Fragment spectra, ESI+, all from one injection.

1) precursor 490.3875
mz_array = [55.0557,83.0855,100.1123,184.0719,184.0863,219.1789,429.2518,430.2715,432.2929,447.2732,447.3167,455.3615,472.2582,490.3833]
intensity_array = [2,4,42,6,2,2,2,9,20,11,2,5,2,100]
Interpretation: Ion formula probably C30H52NO4+. A better scan would help confirm this. Confidence 0.85. Retention time: 3.0 min.
Peak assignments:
- 83.0855 = C6H11+
- 100.1123 = C6H14N+
- 490.3833 = precursor

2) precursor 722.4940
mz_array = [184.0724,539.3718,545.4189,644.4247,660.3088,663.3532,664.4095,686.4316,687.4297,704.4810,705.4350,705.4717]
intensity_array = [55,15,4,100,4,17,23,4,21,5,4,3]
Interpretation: Likely the lipid PS 31:0 (C37H72NO10P, [M+H]+). Confidence 0.81. Retention time: 2.7 min.
Peak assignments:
- 539.3718 = C27H56O8P+ (C10H17NO2 lost)
- 644.4247 = C34H63NO8P+ (C3H10O2 lost)
- 704.4810 = C37H71NO9P+ (H2O lost)

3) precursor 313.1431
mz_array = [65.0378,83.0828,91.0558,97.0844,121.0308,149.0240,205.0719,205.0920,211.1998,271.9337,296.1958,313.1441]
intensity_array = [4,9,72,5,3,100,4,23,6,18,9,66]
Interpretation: Ion formula probably C19H21O4+. A better scan would help confirm this. Retention time: 2.8 min.

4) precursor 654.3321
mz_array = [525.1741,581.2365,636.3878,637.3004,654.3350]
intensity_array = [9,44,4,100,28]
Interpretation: [M+NH4]+ of C33H50O8P2; best candidate, uncertain: CC(C)(C)c1ccc(OP2(=O)OCC3(CO2)COP(=O)(Oc2ccc(C(C)(C)C)cc2C(C)(C)C)OC3)c(C(C)(C)C)c1. Confidence 0.63. Retention time: 2.7 min.
Structure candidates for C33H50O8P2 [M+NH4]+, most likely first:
- CC(C)(C)c1ccc(OP2(=O)OCC3(CO2)COP(=O)(Oc2ccc(C(C)(C)C)cc2C(C)(C)C)OC3)c(C(C)(C)C)c1 (0.63)
- other (0.37)
Peak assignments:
- 581.2365 = C29H43O8P2+ (C4H11N lost)
- 637.3004 = C33H51O8P2+ (NH3 lost)
- 654.3350 = precursor

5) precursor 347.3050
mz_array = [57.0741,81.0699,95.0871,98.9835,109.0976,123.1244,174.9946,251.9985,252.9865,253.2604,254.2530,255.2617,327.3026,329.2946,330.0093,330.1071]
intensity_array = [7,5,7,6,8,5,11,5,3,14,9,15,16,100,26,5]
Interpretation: Precursor loses H2O to 329.2946, HF to 327.3026. Low-mass fragments fit 81.0699 C6H9+. Ranked ion formulas (unconfirmed): C22H39N2O+ (25% of fragment height). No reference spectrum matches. Retention time: 3.1 min.

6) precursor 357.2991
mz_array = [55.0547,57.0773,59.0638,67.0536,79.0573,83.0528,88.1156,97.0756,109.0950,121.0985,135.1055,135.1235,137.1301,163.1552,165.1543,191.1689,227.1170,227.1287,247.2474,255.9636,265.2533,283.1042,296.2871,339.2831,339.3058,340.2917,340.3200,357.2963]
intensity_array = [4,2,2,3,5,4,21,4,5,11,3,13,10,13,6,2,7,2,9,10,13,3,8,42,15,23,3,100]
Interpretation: Ion formula probably C21H41O4+. Retention time: 2.8 min.

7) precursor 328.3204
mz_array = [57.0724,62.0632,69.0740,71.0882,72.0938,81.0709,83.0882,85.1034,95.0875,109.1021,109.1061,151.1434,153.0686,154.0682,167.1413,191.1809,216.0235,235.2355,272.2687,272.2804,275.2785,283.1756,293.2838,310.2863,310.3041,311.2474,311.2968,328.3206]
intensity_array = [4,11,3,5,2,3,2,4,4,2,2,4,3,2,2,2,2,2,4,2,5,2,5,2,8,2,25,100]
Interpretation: Composition C20H42NO2+; not identified further. Retention time: 3.2 min.

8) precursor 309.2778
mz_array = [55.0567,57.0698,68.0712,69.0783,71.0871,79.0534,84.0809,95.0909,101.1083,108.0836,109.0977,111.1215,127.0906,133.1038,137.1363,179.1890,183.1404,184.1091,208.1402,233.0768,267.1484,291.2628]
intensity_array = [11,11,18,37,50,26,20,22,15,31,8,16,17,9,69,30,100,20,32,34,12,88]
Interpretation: Low-mass fragments fit 101.1083 C5H13N2+, 84.0809 C5H10N+, 57.0698 C4H9+. Possible markers: 84.0809 (lysine or pipecolate immonium). No formula scored well. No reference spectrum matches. Retention time: 3.1 min.

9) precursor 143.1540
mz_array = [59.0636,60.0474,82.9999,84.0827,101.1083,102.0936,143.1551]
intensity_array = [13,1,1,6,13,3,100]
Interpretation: Likely formula C8H18N2 ([M+H]+, ion C8H19N2+). Retention time: 2.8 min.

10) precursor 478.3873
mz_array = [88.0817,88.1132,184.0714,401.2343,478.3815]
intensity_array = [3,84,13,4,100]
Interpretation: Low-mass fragments fit 88.1132 C5H14N+. Ranked ion formulas (unconfirmed): C29H52NO4+ (75% of fragment height). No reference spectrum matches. Retention time: 2.9 min.

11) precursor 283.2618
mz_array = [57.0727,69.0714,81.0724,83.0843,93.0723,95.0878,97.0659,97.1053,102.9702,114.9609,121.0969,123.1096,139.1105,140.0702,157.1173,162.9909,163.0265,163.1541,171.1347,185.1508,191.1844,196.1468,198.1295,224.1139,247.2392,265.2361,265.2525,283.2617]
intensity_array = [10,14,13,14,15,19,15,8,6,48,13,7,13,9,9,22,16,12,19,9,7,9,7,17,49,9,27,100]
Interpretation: Composition C18H35O2+; not identified further. Retention time: 3.1 min.

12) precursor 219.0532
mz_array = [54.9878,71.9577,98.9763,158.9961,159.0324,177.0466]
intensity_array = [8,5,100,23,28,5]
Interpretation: Reads as metal adduct ion. Confidence 0.60. Retention time: 3.1 min.

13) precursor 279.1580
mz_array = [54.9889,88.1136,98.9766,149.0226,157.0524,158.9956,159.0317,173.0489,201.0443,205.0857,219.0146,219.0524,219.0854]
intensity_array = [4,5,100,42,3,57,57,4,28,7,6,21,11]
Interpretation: Probably not a sample metabolite as such: calcium adduct ion, CaC10H27N2O4+. Confidence 0.73. Retention time: 3.0 min.

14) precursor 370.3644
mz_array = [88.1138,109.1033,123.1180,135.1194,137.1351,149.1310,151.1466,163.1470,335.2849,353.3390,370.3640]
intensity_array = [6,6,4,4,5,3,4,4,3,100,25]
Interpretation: Likely formula C23H44O2 ([M+NH4]+, ion C23H48NO2+). Confidence 0.72. Retention time: 2.7 min.
Peak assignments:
- 123.1180 = C9H15+
- 151.1466 = C11H19+
- 163.1470 = C12H19+
- 353.3390 = C23H45O2+ (NH3 lost)
- 370.3640 = precursor

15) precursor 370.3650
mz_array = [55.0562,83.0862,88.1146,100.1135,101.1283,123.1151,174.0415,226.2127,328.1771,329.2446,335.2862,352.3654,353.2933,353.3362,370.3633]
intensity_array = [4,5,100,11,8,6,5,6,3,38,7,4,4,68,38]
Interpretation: Ion formula probably C23H48NO2+. A better scan would help confirm this. Retention time: 3.1 min.

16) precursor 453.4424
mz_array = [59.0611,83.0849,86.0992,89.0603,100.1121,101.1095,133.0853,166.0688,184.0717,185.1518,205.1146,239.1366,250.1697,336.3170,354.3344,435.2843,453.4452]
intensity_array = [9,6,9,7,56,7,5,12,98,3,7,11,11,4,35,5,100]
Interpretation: Low-mass fragments fit 100.1121 C6H14N+, 89.0603 C4H9O2+, 83.0849 C6H11+, 59.0611 C2H7N2+. No formula scored well. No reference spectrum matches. Retention time: 2.7 min.

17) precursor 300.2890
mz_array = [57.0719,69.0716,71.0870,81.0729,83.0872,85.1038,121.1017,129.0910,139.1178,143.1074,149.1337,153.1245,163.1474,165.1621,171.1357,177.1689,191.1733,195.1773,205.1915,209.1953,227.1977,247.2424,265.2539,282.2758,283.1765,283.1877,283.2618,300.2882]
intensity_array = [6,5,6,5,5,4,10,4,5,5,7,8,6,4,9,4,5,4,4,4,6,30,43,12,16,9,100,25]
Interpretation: Precursor loses H2O + NH3 to 265.2539. Ranked ion formulas (unconfirmed): C18H38NO2+ (48% of fragment height). Top candidate: [M+H]+ of C18H37NO2. Under C18H38NO2+: fragment formulas: 283.2618 C18H35O2+, 265.2539 C18H33O+, 247.2424 C18H31+, 163.1474 C12H19+, 149.1337 C11H17+, 143.1074 C8H15O2+, 129.0910 C7H13O2+, 121.1017 C9H13+. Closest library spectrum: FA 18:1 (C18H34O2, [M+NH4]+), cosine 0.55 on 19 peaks; too weak to name it. Retention time: 3.0 min.

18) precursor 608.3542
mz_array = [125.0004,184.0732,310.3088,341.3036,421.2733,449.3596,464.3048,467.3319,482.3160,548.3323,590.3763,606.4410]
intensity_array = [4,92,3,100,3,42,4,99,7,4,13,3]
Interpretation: Ion formula probably C29H55NO10P+. A better scan would help confirm this. Confidence 0.82. Retention time: 2.7 min.
Peak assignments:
- 341.3036 = C21H41O3+
- 449.3596 = C28H49O4+ (CH6NO6P lost)
- 467.3319 = C27H47O6+ (C2H8NO4P lost)

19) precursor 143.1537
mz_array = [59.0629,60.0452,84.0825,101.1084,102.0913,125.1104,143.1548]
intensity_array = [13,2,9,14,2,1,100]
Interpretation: Likely formula C8H18N2 ([M+H]+, ion C8H19N2+). Retention time: 3.1 min.

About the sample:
Source: Mus musculus
Study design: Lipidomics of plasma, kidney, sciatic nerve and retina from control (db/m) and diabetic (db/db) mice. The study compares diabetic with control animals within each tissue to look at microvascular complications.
Genotype: db/m
Enos background: +/+
Material: kidney
Health: control
Project: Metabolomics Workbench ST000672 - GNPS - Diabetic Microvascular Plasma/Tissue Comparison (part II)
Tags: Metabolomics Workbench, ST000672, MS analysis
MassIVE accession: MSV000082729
